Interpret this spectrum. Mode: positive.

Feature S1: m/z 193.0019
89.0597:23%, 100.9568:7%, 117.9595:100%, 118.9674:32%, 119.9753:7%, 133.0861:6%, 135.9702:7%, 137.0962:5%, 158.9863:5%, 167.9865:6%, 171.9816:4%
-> Reads as inorganic or metal-containing ion. Confidence 0.80. RT 227 s. Collision energy 35.

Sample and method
Sample origin: Homo sapiens
Mass spectrometer: Thermo Orbitrap Fusion Lumos Tribrid
Run details: clinical group: leukemia; material: pre-infusion CD19 CAR-T cells; method: HILIC positive mode; sample source: CAR-T cells; outcome: Short term responders
Dataset: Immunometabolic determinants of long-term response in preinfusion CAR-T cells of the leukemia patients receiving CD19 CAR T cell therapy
